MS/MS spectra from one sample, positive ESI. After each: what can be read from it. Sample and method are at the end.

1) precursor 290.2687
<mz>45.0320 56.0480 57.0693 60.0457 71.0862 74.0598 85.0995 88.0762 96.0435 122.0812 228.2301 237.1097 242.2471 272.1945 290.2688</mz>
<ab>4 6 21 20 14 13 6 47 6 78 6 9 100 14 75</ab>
<ann>"" "" "C4H9+" "" "C5H11+" "C3H8NO+" "" "C4H10NO+" "" "C4H12NO3+" "" "" "C15H32NO+ loss of CH4O2" "" "precursor"</ann>
Annotation?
Tentatively N,N-bis(2-hydroxyethyl)dodecan-1-amine oxide, CCCCCCCCCCCC[N+]([O-])(CCO)CCO or a related isomer (C16H35NO3, [M+H]+). Elutes at 3231 s.
Ranked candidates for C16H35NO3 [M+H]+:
  N,N-bis(2-hydroxyethyl)dodecan-1-amine oxide, CCCCCCCCCCCC[N+]([O-])(CCO)CCO (0.30)
  not listed (0.70)

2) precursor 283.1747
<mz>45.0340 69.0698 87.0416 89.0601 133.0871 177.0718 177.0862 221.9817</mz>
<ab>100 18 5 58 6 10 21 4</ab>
<ann>"C2H5O+" "C5H9+" "" "C4H9O2+" "" "" "" ""</ann>
Identity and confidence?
[M+H]+ of C12H26O7; best candidate, uncertain: Hexaethylene glycol, OCCOCCOCCOCCOCCOCCO. Elutes at 3233 s.
Ranked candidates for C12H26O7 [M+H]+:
  Hexaethylene glycol, OCCOCCOCCOCCOCCOCCO (0.68)
  not listed (0.32)

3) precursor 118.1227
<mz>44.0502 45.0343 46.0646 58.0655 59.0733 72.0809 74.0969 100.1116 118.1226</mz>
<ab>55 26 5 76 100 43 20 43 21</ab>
<ann>"C2H6N+ loss of C4H10O" "C2H5O+ loss of C4H11N" "C2H8N+ loss of C4H8O" "C3H8N+ loss of C3H8O" "" "C4H10N+ loss of C2H6O" "C4H12N+ loss of C2H4O" "C6H14N+ loss of H2O" "precursor"</ann>
Annotation?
Likely N,N-Diethylethanolamine, CCN(CC)CCO (C6H15NO, [M+H]+). Elutes at 3179 s.
Ranked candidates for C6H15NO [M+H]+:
  N,N-Diethylethanolamine, CCN(CC)CCO (0.80)
  not listed (0.20)

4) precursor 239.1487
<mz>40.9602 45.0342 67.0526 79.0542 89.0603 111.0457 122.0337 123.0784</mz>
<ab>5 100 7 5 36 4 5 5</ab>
<ann>"" "C2H5O+" "" "C6H7+" "C4H9O2+" "" "" ""</ann>
What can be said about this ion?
[M+H]+ of C10H22O6; probably pentaethylene glycol, OCCOCCOCCOCCOCCO or a near isomer. Elutes at 3200 s.
Ranked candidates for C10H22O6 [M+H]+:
  pentaethylene glycol, OCCOCCOCCOCCOCCO (0.40)
  not listed (0.60)

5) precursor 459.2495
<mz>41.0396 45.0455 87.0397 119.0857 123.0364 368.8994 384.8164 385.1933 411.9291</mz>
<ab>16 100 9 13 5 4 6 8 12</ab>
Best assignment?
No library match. Formula: undetermined. Low-mass fragments fit 119.0857 C9H11+, 41.0396 C3H5+. Elutes at 3209 s.

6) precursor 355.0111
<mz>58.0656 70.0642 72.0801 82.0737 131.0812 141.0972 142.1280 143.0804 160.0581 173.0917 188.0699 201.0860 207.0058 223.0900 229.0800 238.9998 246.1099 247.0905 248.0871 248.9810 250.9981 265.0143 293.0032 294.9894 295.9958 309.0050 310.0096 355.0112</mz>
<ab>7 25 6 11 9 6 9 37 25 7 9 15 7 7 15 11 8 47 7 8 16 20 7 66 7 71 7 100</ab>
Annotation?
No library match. Candidate ion formulas, none certain: C14H16BrN2O2S+ 0.42. Neutral losses: CH2O2 to 309.0050, C2H4O2 to 294.9894. Low-mass fragments fit 131.0812 C5H11N2O2+, 72.0801 C4H10N+, 70.0642 C4H8N+, 58.0656 C3H8N+. Commonly read as 70.0642 (proline immonium), though other structures fit. Elutes at 3229 s.

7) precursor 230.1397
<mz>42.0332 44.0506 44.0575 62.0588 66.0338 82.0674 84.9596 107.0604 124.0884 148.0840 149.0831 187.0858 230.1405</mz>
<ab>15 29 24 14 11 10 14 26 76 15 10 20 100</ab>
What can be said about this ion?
Composition C12H16N5+; not identified further. This scan alone may not settle the call. Elutes at 3186 s.

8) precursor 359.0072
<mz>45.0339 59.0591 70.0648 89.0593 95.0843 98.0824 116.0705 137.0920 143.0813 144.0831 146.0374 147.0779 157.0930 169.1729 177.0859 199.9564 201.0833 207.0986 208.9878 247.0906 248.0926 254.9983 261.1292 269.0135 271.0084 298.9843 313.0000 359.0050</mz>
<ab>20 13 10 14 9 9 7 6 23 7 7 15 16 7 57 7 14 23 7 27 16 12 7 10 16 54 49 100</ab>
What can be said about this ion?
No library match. Formula: undetermined. Neutral losses: CH2O2 to 313.0000, C2H4O2 to 298.9843. Low-mass fragments fit 116.0705 C5H10NO2+, 89.0593 C4H9O2+, 70.0648 C4H8N+, 45.0339 C2H5O+. Commonly read as 89.0593 (polyethylene glycol unit), 70.0648 (proline immonium), though other structures fit. Elutes at 3224 s.

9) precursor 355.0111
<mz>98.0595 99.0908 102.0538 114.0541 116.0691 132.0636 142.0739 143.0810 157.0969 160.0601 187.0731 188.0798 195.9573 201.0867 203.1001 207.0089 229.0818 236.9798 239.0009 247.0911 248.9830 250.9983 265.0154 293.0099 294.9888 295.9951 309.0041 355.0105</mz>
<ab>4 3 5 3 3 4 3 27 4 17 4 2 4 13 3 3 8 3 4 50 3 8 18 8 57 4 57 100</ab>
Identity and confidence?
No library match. Formula: undetermined. Neutral losses: CH2O2 to 309.0041, C2H4O2 to 294.9888. Low-mass fragments fit 143.0810 C6H11N2O2+, 102.0538 C4H8NO2+, 99.0908 C5H11N2+. Elutes at 3197 s.

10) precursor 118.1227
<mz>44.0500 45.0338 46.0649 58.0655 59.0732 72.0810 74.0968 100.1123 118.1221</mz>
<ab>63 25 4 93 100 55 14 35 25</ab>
<ann>"C2H6N+ loss of C4H10O" "C2H5O+ loss of C4H11N" "C2H8N+ loss of C4H8O" "C3H8N+ loss of C3H8O" "" "C4H10N+ loss of C2H6O" "C4H12N+ loss of C2H4O" "C6H14N+ loss of H2O" "precursor"</ann>
What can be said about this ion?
Likely N,N-Diethylethanolamine, CCN(CC)CCO (C6H15NO, [M+H]+). Class: Organonitrogen compounds. Elutes at 3212 s.
Ranked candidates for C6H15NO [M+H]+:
  N,N-Diethylethanolamine, CCN(CC)CCO (0.80)
  not listed (0.20)

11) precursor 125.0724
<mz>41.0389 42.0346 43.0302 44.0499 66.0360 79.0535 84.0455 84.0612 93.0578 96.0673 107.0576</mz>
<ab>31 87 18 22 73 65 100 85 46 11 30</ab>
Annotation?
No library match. Formula: undetermined. Low-mass fragments fit 44.0499 C2H6N+, 42.0346 C2H4N+, 41.0389 C3H5+. Elutes at 3179 s.

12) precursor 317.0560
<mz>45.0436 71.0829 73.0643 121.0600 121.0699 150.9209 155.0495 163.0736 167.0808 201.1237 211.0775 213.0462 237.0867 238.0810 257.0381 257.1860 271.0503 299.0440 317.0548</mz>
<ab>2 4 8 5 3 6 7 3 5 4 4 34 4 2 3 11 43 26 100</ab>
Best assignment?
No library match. Candidate ion formulas, none certain: C10H13N4O6S+ 0.15. Neutral losses: H2O to 299.0440, CH2O2 to 271.0503. Elutes at 3202 s.

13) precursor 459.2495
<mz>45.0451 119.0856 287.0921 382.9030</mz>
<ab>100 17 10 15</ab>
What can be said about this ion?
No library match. Candidate ion formulas, none certain: C25H35N2O6+ 0.19. Low-mass fragments fit 119.0856 C9H11+. Elutes at 3173 s.

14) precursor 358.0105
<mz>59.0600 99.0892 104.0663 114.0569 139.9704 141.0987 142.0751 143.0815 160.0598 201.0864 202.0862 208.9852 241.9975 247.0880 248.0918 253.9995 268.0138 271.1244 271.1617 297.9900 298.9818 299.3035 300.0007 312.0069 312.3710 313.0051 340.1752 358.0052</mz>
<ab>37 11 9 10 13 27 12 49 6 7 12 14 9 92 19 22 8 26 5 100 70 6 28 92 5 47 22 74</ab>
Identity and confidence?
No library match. Formula: undetermined. Neutral losses: C2H4O2 to 297.9900. Low-mass fragments fit 59.0600 C2H7N2+. Elutes at 3177 s.

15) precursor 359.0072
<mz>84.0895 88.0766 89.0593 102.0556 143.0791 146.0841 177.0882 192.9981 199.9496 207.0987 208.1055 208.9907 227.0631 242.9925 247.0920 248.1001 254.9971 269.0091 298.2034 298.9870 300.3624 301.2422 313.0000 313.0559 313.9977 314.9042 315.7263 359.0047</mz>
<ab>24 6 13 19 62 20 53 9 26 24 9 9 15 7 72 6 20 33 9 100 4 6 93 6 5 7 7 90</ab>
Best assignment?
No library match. Formula: undetermined. Neutral losses: CH2O2 to 313.0000, C2H4O2 to 298.9870. Low-mass fragments fit 102.0556 C4H8NO2+, 89.0593 C4H9O2+, 88.0766 C4H10NO+. Elutes at 3175 s.

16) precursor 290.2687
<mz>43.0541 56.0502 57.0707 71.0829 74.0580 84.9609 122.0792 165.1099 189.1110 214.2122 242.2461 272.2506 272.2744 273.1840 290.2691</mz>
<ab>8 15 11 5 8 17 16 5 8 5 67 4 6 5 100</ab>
<ann>"C3H7+" "C3H6N+" "C4H9+" "" "" "" "" "" "" "" "C15H32NO+ loss of CH4O2" "" "" "" "precursor"</ann>
Annotation?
Ion C16H36NO3+, likely [M+H]+ of C16H35NO3; structure open. This scan alone may not settle the call. Elutes at 3199 s.
Ranked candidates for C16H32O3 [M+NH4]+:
  hydroxyhexadecanoate, CCCCCCCCCCCCCCC(O)C(=O)O (0.12)
  not listed (0.88)

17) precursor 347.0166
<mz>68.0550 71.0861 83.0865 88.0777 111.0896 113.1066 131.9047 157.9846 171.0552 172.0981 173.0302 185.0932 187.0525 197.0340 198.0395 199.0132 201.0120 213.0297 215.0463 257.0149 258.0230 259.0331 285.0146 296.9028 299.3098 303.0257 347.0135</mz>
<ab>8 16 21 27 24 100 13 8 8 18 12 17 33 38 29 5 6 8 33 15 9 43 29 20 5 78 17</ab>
<ann>"" "C5H11+" "C6H11+" "" "C4H12N2Na+" "C6H13N2+" "" "" "" "" "" "" "C7H11N2O2S+" "C6H10N2NaO2S+" "C9H12NS2+" "C5H8N2NaO3S+" "C5H10N2NaOS2+" "C6H10N2NaO3S+" "C6H12N2NaO3S+" "" "C8H13NNaO3S2+ loss of C2H3NOS" "C10H13NO3S2+•" "C9H14N2NaOS3+ loss of CH2O3" "" "" "C9H16N2NaO2S3+ loss of CO2" "precursor"</ann>
What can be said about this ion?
Best ion formula, uncertain: C10H16N2NaO4S3+. Elutes at 3187 s.

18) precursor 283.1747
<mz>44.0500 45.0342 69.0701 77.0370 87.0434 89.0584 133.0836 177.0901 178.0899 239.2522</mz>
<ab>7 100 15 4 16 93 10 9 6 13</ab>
<ann>"" "C2H5O+" "C5H9+" "" "C4H7O2+" "" "" "" "" ""</ann>
What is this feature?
Likely Hexaethylene glycol, OCCOCCOCCOCCOCCOCCO (C12H26O7, [M+H]+). This scan alone may not settle the call. Elutes at 3194 s.
Ranked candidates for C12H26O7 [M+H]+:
  Hexaethylene glycol, OCCOCCOCCOCCOCCOCCO (0.81)
  not listed (0.19)

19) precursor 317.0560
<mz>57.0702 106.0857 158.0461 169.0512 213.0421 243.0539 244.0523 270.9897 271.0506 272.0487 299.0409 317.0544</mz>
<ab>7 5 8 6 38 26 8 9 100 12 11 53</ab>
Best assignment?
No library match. Candidate ion formulas, none certain: C10H13N4O6S+ 0.29. Neutral losses: CH2O2 to 271.0506, C2H2O3 to 243.0539. Low-mass fragments fit 106.0857 C4H12NO2+, 57.0702 C4H9+. Elutes at 3172 s.

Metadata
Source: Homo sapiens
Instrument: 6545 Q-TOF LC/MS
Dose: 8 uL injection
Dataset: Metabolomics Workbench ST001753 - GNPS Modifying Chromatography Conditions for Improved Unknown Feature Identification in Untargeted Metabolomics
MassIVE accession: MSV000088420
